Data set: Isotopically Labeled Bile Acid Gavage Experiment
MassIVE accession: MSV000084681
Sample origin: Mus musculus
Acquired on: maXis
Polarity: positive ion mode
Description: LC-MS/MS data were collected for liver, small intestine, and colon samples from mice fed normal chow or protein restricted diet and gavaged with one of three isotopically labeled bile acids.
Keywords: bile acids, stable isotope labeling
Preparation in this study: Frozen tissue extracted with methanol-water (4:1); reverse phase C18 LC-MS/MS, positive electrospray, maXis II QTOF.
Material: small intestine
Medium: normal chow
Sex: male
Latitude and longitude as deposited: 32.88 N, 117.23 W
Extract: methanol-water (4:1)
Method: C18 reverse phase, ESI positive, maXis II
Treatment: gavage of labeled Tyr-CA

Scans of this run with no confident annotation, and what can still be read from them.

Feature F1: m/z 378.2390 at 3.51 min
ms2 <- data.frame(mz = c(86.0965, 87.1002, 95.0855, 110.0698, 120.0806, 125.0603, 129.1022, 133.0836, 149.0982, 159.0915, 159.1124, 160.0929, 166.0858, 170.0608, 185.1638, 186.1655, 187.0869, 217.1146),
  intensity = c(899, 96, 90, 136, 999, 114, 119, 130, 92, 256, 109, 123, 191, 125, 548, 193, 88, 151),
  ann = c("C5H12N+", NA, "C7H11+", NA, "C8H10N+", "C7H9O2+", "C6H13N2O+", NA, NA, "C10H11N2+", "C7H15N2O2+", NA, "C9H12NO2+", NA, "C10H21N2O+ loss of C10H11NO3", NA, "C11H11N2O+ loss of C9H21NO3", NA))
-> [M+H]+ of C20H31N3O4; a weak lead is Leu-Val-Phe, CC(C)CC(N)C(=O)NC(C(=O)NC(Cc1ccccc1)C(=O)O)C(C)C or something close to it. Estimated probability 0.50.
Candidates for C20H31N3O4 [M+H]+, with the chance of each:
Leu-Val-Phe, CC(C)CC(N)C(=O)NC(C(=O)NC(Cc1ccccc1)C(=O)O)C(C)C 23%
Ile-Val-Phe, CCC(C)C(N)C(=O)NC(C(=O)NC(Cc1ccccc1)C(=O)O)C(C)C 8%
Val-Leu-Phe, CC(C)CC(NC(=O)C(N)C(C)C)C(=O)NC(Cc1ccccc1)C(=O)O 7%
Val-Ile-Phe, CCC(C)C(NC(=O)C(N)C(C)C)C(=O)NC(Cc1ccccc1)C(=O)O 5%
Leu-Phe-Val, CC(C)CC(N)C(=O)NC(Cc1ccccc1)C(=O)NC(C(=O)O)C(C)C 4%
not listed 53%

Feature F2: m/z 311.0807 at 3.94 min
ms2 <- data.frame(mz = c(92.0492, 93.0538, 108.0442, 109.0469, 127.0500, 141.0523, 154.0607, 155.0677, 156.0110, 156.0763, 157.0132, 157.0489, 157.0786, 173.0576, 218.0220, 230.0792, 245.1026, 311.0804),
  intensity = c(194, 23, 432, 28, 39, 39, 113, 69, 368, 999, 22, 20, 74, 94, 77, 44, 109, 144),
  ann = c("C6H6N+ (*c1ccc(N)cc1)", NA, "C6H6NO+", NA, NA, NA, "C6H8N3O2+ (*Nc1cc(OC)nc(OC)n1)", NA, "C6H6NO2S+ (*S(=O)(=O)c1ccc(N)cc1)", "C6H10N3O2+ (*Nc1cc(OC)nc(OC)n1)", NA, NA, NA, NA, "C6H8N3O4S+ (*S(=O)(=O)Nc1cc(OC)nc(OC)n1)", NA, "C12H13N4O2+ loss of H2O2S", "C12H15N4O4S+ precursor"))
-> Likely Sulfadimethoxine, COc1cc(NS(=O)(=O)c2ccc(N)cc2)nc(OC)n1 (C12H14N4O4S, [M+H]+). Likely class: Benzene and substituted derivatives. Estimated probability 0.79.
Candidates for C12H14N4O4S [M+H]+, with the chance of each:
Sulfadimethoxine, COc1cc(NS(=O)(=O)c2ccc(N)cc2)nc(OC)n1 79%
sulphamoprine, COc1cc(OC)nc(NS(=O)(=O)c2ccc(N)cc2)n1 9%
Sulfadoxine, COc1ncnc(NS(=O)(=O)c2ccc(N)cc2)c1OC 5%
not listed 7%

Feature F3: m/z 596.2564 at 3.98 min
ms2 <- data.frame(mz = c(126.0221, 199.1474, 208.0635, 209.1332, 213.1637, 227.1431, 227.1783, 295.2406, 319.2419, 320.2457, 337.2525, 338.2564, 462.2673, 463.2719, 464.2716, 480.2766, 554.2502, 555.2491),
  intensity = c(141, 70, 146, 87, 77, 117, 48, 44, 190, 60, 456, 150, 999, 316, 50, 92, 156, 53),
  ann = c("C2H8NO3S+", "C15H19+", "C7H14NO4S+", NA, "C16H21+", "C16H19O+", "C17H23+", "C22H31+", "C24H31+", NA, "C24H33O+", NA, NA, NA, NA, NA, NA, NA))
-> [M+H]+ of C26H45NO10S2; a weak lead is 3-Sulfocholyltaurine, CC(CCC(=O)NCCS(=O)(=O)O)C1CCC2C3C(O)CC4CC(OS(=O)(=O)O)CCC4(C)C3CC(O)C12C or something close to it. Likely class: Steroids and steroid derivatives. Estimated probability 0.52.
Candidates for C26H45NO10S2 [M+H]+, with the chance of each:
3-Sulfocholyltaurine, CC(CCC(=O)NCCS(=O)(=O)O)C1CCC2C3C(O)CC4CC(OS(=O)(=O)O)CCC4(C)C3CC(O)C12C 40%
CC(CCC(=O)NCCS(=O)(=O)O)C1CCC2C3C(OS(=O)(=O)O)CC4CC(O)CCC4(C)C3CC(O)C12C 13%
CC(CCC(=O)NCCS(=O)(=O)O)C1CCC2C3C(OS(=O)(=O)O)C(O)C4CC(O)CCC4(C)C3CCC12C 6%
not listed 41%

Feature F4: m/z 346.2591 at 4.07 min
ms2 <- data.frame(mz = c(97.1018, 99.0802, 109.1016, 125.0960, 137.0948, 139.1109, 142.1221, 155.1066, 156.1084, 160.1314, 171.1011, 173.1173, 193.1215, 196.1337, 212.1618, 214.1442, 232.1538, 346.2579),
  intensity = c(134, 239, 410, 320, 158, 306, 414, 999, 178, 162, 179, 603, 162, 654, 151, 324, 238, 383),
  ann = c("C7H13+", "C6H11O+", "C8H13+", "C8H13O+", "C9H13O+", "C9H15O+", "C8H16NO+", "C9H15O2+ loss of C9H21NO3", NA, NA, "C9H15O3+ loss of C9H21NO2", "C9H17O3+ loss of C9H19NO2", NA, NA, NA, NA, "C11H22NO4+ loss of C7H14O", "C18H36NO5+ precursor"))
-> Ion C18H36NO5+, likely [M+H]+ of C18H35NO5; structure open. Estimated probability 0.85.

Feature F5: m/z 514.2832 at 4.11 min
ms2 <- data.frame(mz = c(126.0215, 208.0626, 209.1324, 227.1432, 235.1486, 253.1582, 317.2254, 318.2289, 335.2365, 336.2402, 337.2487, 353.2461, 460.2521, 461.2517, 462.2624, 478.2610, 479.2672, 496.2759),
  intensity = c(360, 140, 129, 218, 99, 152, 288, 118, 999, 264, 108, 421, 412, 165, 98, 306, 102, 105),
  ann = c("C2H8NO3S+", "C7H14NO4S+ (*C(C)CCC(=O)NCCS(=O)(=O)O)", "C16H17+", "C16H19O+", "C18H19+", "C18H21O+", "C24H29+ loss of C2H15NO7S", NA, "C24H31O+ loss of C2H13NO6S", NA, NA, "C24H33O2+ loss of C2H11NO5S", "C26H38NO4S+ loss of 3 H2O", NA, NA, "C26H40NO5S+ loss of 2 H2O", NA, NA))
-> Likely 7-oxo-taurodeoxycholate, CC(CCC(=O)NCCS(=O)(=O)O)C1CCC2C3C(=O)CC4CC(O)CCC4(C)C3CC(O)C12C (C26H43NO7S, [M+H]+). Likely class: Steroids and steroid derivatives. Estimated probability 0.70.
Candidates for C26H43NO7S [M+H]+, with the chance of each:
7-oxo-taurodeoxycholate, CC(CCC(=O)NCCS(=O)(=O)O)C1CCC2C3C(=O)CC4CC(O)CCC4(C)C3CC(O)C12C 70%
not listed 30%

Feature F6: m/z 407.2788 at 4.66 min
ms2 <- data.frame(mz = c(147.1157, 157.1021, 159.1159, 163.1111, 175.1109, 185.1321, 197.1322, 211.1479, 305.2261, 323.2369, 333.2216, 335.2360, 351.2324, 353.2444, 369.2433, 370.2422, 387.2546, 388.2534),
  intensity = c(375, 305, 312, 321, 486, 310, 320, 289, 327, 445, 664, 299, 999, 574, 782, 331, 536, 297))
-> Ion C24H39O5+, likely [M+H]+ of C24H38O5; structure open.

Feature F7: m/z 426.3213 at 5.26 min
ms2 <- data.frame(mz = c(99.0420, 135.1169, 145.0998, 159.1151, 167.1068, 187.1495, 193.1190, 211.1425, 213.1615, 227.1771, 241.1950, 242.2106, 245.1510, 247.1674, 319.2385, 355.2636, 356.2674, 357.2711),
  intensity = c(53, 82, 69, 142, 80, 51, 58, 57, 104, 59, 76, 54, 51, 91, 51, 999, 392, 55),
  ann = c(NA, "C10H15+", "C11H13+", NA, "C10H15O2+", NA, NA, NA, NA, NA, NA, "C14H28NO2+ loss of C10H16O3", NA, NA, NA, "C24H35O2+ loss of H9NO3", NA, NA))
-> Likely cholic acid, CC(CCC(=O)O)C1CCC2C3C(O)CC4CC(O)CCC4(C)C3CC(O)C12C or a close isomer (C24H40O5, [M+NH4]+). Estimated probability 0.89.
Candidates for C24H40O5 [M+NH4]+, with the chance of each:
cholic acid, CC(CCC(=O)O)C1CCC2C3C(O)CC4CC(O)CCC4(C)C3CC(O)C12C 38%
Muricholic acid, CC(CCC(=O)O)C1CCC2C3C(O)C(O)C4CC(O)CCC4(C)C3CCC12C 20%
1,3,12-Trihydroxycholan-24-oic acid, CC(CCC(=O)O)C1CCC2C3CCC4CC(O)CC(O)C4(C)C3CC(O)C12C 5%
1beta,3alpha,7alpha-Trihydroxy-5beta-cholan-24-oic Acid, CC(CCC(=O)O)C1CCC2C3C(O)CC4CC(O)CC(O)C4(C)C3CCC12C 4%
avicholic acid, CC(CCC(=O)O)C1C(O)CC2C3C(O)CC4CC(O)CCC4(C)C3CCC21C 4%
not listed 29%

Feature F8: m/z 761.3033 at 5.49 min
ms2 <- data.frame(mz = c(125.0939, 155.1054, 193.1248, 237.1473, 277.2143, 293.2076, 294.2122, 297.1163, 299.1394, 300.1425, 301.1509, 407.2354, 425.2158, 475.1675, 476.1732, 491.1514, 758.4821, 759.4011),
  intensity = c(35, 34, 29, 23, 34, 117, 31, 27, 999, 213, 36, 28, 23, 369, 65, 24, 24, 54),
  ann = c(NA, NA, NA, NA, NA, "C13H29N2O5+", NA, NA, "C17H19N2O3+", NA, NA, NA, NA, NA, NA, NA, NA, NA))
-> [M+H]+ of C39H44N4O12; a weak lead is Bilirubin glucuronide, C=CC1=C(C)C(=Cc2[nH]c(Cc3[nH]c(C=C4NC(=O)C(C)=C4C=C)c(C)c3CCC(=O)O)c(CCC(=O)OC3OC(C(=O)O)C(O)C(O)C3O)c2C)NC1=O or something close to it. Estimated probability 0.52.
Candidates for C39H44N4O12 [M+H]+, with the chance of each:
Bilirubin glucuronide, C=CC1=C(C)C(=Cc2[nH]c(Cc3[nH]c(C=C4NC(=O)C(C)=C4C=C)c(C)c3CCC(=O)O)c(CCC(=O)OC3OC(C(=O)O)C(O)C(O)C3O)c2C)NC1=O 23%
mono(glucosyluronic acid)bilirubin, C=CC1=C(C)C(=Cc2[nH]c(Cc3[nH]c(C=C4NC(=O)C(C)=C4C=C)c(C)c3CCC(=O)OC3OC(C(=O)O)C(O)C(O)C3O)c(CCC(=O)O)c2C)NC1=O 21%
C=CC1=C(C)C(=Cc2[nH]c(Cc3[nH]c(C=C4NC(=O)C(C)=C4C=C)c(C)c3CCC(=O)O)c(CCC(=O)OC3C(O)C(O)OC(C(=O)O)C3O)c2C)NC1=O 3%
C=CC1=C(C)C(=Cc2[nH]c(Cc3[nH]c(C=C4NC(=O)C(C)=C4C=C)c(C)c3CCC(=O)O)c(CCC(=O)OC3C(O)OC(C(=O)O)C(O)C3O)c2C)NC1=O 3%
not listed 50%

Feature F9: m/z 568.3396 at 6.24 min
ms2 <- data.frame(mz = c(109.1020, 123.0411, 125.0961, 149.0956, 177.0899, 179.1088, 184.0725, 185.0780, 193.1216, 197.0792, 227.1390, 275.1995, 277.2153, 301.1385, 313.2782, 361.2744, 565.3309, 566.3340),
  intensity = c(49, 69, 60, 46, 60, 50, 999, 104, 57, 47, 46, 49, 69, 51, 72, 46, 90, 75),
  ann = c(NA, NA, "C8H13O+", "C10H13O+", "C11H13O2+", NA, "C5H15NO4P+", NA, "C12H17O2+", NA, NA, "C18H27O2+", "C18H29O2+", NA, NA, NA, NA, NA))
-> A weak lead: LPC 22:6, C30H50NO7P, [M+H]+. Estimated probability 0.59.

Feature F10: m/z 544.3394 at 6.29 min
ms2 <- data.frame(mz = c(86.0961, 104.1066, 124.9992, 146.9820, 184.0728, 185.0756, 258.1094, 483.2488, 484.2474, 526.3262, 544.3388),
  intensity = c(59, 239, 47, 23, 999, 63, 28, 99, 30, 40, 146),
  ann = c("C5H12N+", "C5H14NO+", "C2H6O4P+", NA, "C5H15NO4P+", NA, NA, NA, NA, NA, "C28H51NO7P+ precursor"))
-> Likely the lipid LPC 20:4 (C28H50NO7P, [M+H]+). Estimated probability 0.88.

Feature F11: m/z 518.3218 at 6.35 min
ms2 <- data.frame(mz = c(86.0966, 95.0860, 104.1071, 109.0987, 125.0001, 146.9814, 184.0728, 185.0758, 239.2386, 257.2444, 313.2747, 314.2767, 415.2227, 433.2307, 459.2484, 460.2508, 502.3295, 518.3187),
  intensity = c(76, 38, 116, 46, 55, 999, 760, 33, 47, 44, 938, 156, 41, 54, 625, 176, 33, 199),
  ann = c("C5H12N+", NA, "C5H14NO+", NA, NA, "C2H5NaO4P+", NA, NA, NA, NA, "C22H35N+•", NA, NA, "C19H39NaO7P+ loss of C5H11N", "C21H41NaO7P+ loss of C3H9N", NA, NA, "C24H50NNaO7P+ precursor"))
-> Likely the lipid LPC 16:0 (C24H50NO7P, [M+Na]+). Estimated probability 0.70.

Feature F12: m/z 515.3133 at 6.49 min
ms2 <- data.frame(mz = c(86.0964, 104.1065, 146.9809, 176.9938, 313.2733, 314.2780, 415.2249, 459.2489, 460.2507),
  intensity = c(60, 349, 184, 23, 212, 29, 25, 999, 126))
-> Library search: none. No confident formula. Neutral losses: C4H8 to 459.2489. By mass alone: 104.1065 C5H14NO+, 86.0964 C5H12N+.

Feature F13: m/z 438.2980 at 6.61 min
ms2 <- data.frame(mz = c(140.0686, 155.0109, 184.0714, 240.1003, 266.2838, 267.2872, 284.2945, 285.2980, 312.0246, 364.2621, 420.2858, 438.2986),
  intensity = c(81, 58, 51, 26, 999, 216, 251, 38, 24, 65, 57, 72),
  ann = c(NA, "C3H8O5P+", NA, NA, "C18H36N+ loss of C3H9O6P", NA, "C18H38NO+ loss of C3H7O5P", NA, NA, NA, "C21H43NO5P+ loss of H2O", "C21H45NO6P+ precursor"))
-> Likely the lipid LPE O-16:1 (C21H44NO6P, [M+H]+). Another ion of the same compound would help confirm this. Estimated probability 0.70.

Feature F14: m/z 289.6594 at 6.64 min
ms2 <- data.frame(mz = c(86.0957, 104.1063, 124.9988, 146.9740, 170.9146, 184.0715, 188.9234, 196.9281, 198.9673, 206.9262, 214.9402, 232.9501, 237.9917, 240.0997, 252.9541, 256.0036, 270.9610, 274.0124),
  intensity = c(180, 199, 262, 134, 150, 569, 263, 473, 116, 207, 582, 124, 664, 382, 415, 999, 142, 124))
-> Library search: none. No confident formula. By mass alone: 86.0957 C5H12N+.

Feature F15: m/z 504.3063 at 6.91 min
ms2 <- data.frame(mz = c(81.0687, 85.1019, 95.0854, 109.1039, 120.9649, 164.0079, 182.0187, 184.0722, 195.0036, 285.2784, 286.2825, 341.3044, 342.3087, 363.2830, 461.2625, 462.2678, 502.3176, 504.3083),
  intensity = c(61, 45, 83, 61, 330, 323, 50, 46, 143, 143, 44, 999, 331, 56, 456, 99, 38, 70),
  ann = c("C6H9+", "C6H13+", "C7H11+", NA, NA, "C2H8NNaO4P+", "C2H10NNaO5P+", NA, NA, "C18H37O2+", NA, "C21H41O3+ loss of C2H7NNaO4P", NA, NA, "C21H43NaO7P+ loss of C2H5N", NA, NA, "C23H48NNaO7P+ precursor"))
-> Likely the lipid LPE 18:0 (C23H48NO7P, [M+Na]+). Estimated probability 0.75.

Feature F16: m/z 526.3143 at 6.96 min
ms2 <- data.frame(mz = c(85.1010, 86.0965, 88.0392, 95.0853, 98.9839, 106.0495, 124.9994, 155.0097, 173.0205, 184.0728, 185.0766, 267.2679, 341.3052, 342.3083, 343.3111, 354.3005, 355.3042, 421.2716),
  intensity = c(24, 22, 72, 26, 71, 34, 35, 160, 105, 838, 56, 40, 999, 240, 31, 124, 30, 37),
  ann = c(NA, NA, "C3H6NO2+", NA, "H4O4P+", NA, NA, "C3H8O5P+", "C3H10O6P+", "C5H15NO4P+", NA, NA, "C21H41O3+ loss of C3H8NO6P", NA, NA, "C21H40NO3+ loss of C3H9O6P", NA, NA))
-> A weak lead: LPS 18:0, C24H48NO9P, [M+H]+. Estimated probability 0.57.

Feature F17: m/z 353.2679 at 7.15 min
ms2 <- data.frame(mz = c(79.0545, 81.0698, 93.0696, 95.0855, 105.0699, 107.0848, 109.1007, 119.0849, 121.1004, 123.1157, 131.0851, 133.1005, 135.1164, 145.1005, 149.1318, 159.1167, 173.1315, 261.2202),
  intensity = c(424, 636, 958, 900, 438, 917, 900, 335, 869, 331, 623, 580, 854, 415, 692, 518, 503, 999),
  ann = c("C6H7+", "C6H9+", "C7H9+", "C7H11+", "C8H9+", "C8H11+", "C8H13+", "C9H11+", "C9H13+", "C9H15+", "C10H11+", "C10H13+", "C10H15+", "C11H13+", "C11H17+", "C12H15+ loss of C9H22O4", "C13H17+ loss of C8H20O4", "C18H29O+ loss of C3H8O3"))
-> A weak lead: MG 18:3, C21H36O4, [M+H]+. Estimated probability 0.56.

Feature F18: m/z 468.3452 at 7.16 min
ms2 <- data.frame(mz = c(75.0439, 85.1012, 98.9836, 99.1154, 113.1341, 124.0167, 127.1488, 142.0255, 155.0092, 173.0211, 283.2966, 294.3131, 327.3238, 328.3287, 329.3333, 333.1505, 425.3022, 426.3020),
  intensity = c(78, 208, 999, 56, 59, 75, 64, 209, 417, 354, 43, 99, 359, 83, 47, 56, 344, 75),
  ann = c("C3H7O2+", "C6H13+", "H4O4P+", NA, NA, NA, "C9H19+", "C2H9NO4P+", "C3H8O5P+", "C3H10O6P+", NA, NA, "C21H43O2+ loss of C2H8NO4P", NA, NA, NA, "C21H46O6P+ loss of C2H5N", NA))
-> A weak lead: LPE O-18:0, C23H50NO6P, [M+H]+. Estimated probability 0.51.

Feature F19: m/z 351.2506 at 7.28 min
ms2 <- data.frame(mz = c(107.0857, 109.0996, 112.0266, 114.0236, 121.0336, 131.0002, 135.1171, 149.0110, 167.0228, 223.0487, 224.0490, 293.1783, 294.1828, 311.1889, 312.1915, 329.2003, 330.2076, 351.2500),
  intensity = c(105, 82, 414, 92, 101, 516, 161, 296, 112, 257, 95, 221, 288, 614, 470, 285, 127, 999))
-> Ion formula C19H36NaO4+; adduct and structure open. Another ion of the same compound would help confirm this. Some main peaks are unassigned, so the spectrum may be mixed.

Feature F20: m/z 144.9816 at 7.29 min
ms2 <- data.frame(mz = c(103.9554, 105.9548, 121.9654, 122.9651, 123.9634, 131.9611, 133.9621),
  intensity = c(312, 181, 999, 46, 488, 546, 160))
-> Likely inorganic or metal-containing ion. Estimated probability 0.80.

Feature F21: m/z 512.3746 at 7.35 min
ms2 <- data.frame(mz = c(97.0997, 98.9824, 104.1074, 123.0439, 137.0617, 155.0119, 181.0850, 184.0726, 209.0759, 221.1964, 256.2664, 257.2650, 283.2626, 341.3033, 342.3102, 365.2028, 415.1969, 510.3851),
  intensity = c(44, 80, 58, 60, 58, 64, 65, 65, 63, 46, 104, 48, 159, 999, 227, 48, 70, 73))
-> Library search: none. No confident formula. By mass alone: 123.0439 C7H7O2+, 104.1074 C5H14NO+.

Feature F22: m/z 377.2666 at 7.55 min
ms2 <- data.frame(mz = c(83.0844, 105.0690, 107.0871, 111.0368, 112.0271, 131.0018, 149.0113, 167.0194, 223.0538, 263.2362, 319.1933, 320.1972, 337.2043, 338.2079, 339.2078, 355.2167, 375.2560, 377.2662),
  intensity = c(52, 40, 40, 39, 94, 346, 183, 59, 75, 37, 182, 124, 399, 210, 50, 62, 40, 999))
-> Ion formula C21H38NaO4+; adduct and structure open. Another ion of the same compound would help confirm this. Some main peaks are unassigned, so the spectrum may be mixed.

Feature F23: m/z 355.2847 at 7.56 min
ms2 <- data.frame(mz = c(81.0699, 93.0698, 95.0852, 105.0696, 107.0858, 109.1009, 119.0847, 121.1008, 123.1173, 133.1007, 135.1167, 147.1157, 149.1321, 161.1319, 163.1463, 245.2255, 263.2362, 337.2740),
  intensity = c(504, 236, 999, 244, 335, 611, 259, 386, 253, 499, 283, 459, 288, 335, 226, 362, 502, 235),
  ann = c("C6H9+", "C7H9+", "C7H11+", "C8H9+", "C8H11+", "C8H13+", "C9H11+", "C9H13+", "C9H15+", "C10H13+", "C10H15+", "C11H15+", "C11H17+", "C12H17+ loss of C9H22O4", NA, "C18H29+ loss of C3H10O4", "C18H31O+ loss of C3H8O3", "C21H37O3+ loss of H2O"))
-> Ion C21H39O4+, likely [M+H]+ of C21H38O4; structure open. Estimated probability 0.94.

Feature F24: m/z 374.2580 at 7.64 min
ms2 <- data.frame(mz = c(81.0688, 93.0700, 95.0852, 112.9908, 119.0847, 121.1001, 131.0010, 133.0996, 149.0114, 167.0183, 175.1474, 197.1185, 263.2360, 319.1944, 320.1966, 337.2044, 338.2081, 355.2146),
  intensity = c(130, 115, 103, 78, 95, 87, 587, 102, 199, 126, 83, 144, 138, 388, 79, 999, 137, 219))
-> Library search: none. No confident formula. By mass alone: 119.0847 C9H11+, 95.0852 C7H11+, 93.0700 C7H9+.

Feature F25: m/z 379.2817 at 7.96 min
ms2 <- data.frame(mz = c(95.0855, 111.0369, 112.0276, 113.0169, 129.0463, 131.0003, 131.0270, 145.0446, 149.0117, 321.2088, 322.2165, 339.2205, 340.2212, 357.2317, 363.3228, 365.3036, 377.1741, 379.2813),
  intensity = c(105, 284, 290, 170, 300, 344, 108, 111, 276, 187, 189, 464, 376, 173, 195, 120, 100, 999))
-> Ion formula C21H40NaO4+; adduct and structure open. Another ion of the same compound would help confirm this. Some main peaks are unassigned, so the spectrum may be mixed.
